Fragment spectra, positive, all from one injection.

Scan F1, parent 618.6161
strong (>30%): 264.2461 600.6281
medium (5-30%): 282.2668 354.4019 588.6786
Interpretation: The ion is C41H80NO2+. This scan alone may not settle the call. Some main peaks are unassigned, so the spectrum may be mixed. Elutes at 62.3 min.

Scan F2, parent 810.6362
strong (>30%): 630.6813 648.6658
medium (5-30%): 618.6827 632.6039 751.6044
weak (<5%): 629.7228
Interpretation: Best ion formula, uncertain: C47H89NO7P+. This scan alone may not settle the call. Some main peaks are unassigned, so the spectrum may be mixed. Elutes at 62.3 min.

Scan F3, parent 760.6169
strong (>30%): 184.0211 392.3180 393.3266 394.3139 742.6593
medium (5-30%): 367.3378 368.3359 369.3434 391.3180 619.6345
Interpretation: Best ion formula, uncertain: C43H87NO7P+. This scan alone may not settle the call. Elutes at 62.4 min.

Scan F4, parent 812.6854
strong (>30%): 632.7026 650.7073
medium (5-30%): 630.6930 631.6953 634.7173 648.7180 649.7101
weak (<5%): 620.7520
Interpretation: Best ion formula, uncertain: C48H95NO6P+. This ion alone may not settle the call. Elutes at 62.9 min.

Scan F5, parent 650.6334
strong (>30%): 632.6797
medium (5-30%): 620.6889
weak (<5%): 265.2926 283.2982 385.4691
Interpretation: Likely inorganic or metal-containing ion. This scan alone may not settle the call. Elutes at 62.9 min.

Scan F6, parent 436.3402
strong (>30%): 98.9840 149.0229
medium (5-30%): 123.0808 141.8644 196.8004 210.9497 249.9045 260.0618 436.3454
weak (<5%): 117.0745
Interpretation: Best ion formula, uncertain: C26H46NO4+. Some main peaks are unassigned, so the spectrum may be mixed. Elutes at 63.0 min.

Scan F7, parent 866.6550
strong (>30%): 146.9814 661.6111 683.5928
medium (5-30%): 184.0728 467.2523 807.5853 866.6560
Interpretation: Probably PC 40:1, C48H94NO8P, as [M+Na]+. This scan alone may not settle the call. Elutes at 63.0 min.
Fragment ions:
  866.6560: C48H94NNaO8P+ precursor
  807.5853: C45H85NaO8P+ loss of C3H9N
  683.5928: C43H80NaO4+ loss of C5H14NO4P
  467.2523: C23H41NaO6P+
  146.9814: C2H5NaO4P+

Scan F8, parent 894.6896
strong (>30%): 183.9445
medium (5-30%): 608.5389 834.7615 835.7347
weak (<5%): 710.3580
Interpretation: Best ion formula, uncertain: C52H97NO8P+. This scan alone may not settle the call. Some main peaks are unassigned, so the spectrum may be mixed. Elutes at 63.4 min.

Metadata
Source: Mus musculus
Instrument: LTQ Orbitrap Velos
Material: brain cortex
Treatment: West Nile virus E218A mutant
Time: 4 days
Extract: MPLEx chloroform/methanol, lipid phase
Method: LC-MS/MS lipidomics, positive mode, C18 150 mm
Strain: C57BL/6J
Project: Mouse cortex lipidome response to West Nile Virus
Tags: omics, lipidomics, WNV
